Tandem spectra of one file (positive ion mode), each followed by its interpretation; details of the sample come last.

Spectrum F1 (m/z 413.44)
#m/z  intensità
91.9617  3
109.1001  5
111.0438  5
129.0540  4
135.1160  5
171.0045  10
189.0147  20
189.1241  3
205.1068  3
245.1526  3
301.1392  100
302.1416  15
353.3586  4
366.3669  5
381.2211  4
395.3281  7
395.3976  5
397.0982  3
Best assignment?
Small ions: 111.0438 C6H7O2+, 109.1001 C8H13+. RT = 41.3 min

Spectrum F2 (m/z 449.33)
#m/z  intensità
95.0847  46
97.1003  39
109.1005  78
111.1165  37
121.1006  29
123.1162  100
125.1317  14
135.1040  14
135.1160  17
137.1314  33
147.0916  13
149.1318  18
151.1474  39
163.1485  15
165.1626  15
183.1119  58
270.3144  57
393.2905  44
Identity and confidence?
Small ions: 165.1626 C12H21+, 151.1474 C11H19+, 149.1318 C11H17+, 137.1314 C10H17+, 135.1160 C10H15+, 125.1317 C9H17+, 123.1162 C9H15+, 121.1006 C9H13+, 111.1165 C8H15+, 109.1005 C8H13+, 97.1003 C7H13+, 95.0847 C7H11+. RT = 40.6 min

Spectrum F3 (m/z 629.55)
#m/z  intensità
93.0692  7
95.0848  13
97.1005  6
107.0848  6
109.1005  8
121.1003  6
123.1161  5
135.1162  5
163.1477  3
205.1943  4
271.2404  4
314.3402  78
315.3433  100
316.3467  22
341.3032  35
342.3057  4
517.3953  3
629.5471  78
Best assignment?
Small ions: 123.1161 C9H15+, 121.1003 C9H13+, 109.1005 C8H13+, 107.0848 C8H11+, 97.1005 C7H13+, 95.0848 C7H11+, 93.0692 C7H9+. RT = 42.8 min

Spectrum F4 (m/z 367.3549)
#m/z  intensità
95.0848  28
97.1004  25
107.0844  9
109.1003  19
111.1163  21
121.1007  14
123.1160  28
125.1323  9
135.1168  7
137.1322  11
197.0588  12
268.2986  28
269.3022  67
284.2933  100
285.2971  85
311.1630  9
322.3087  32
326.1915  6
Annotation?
Small ions: 137.1322 C10H17+, 135.1168 C10H15+, 125.1323 C9H17+, 123.1160 C9H15+, 121.1007 C9H13+, 111.1163 C8H15+, 109.1003 C8H13+, 107.0844 C8H11+, 97.1004 C7H13+, 95.0848 C7H11+. RT = 41.0 min

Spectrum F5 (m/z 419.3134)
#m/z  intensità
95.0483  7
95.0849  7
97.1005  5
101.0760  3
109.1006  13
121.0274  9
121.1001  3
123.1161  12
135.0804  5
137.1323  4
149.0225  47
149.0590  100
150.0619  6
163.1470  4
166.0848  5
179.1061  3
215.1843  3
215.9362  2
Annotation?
Small ions: 123.1161 C9H15+, 109.1006 C8H13+, 95.0849 C7H11+. RT = 42.8 min

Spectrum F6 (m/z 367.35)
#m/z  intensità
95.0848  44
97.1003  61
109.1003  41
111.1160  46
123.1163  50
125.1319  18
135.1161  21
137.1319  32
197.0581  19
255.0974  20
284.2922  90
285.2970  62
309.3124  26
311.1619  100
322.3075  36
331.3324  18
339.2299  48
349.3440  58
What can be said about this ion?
Small ions: 137.1319 C10H17+, 135.1161 C10H15+, 125.1319 C9H17+, 123.1163 C9H15+, 111.1160 C8H15+, 109.1003 C8H13+, 97.1003 C7H13+, 95.0848 C7H11+. RT = 42.1 min

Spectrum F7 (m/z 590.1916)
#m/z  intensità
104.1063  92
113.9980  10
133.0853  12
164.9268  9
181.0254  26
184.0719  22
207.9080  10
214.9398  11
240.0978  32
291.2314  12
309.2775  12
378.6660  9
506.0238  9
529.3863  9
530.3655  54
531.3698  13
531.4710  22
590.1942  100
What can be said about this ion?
Small ions: 133.0853 C6H13O3+, 104.1063 C5H14NO+. RT = 40.5 min

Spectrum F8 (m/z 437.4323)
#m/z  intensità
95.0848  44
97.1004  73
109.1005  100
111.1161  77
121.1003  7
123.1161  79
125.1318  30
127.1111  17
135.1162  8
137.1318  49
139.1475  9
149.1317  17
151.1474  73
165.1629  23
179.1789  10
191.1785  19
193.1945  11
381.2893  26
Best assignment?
Small ions: 165.1629 C12H21+, 151.1474 C11H19+, 149.1317 C11H17+, 139.1475 C10H19+, 137.1318 C10H17+, 135.1162 C10H15+, 127.1111 C8H15O+, 125.1318 C9H17+, 123.1161 C9H15+, 121.1003 C9H13+, 111.1161 C8H15+, 109.1005 C8H13+, 97.1004 C7H13+, 95.0848 C7H11+. RT = 41.0 min

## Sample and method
Organism or sample type: Homo sapiens
Mass spectrometer: LTQ Orbitrap Velos
Method: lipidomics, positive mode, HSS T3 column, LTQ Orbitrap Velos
Treatment: mock infection
Extract: MPLEx chloroform phase (lipids)
Material: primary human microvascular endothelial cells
Time: 12 h
Project: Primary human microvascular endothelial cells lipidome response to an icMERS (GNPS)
Keywords: omics, lipidomics, MERS-CoV
Repository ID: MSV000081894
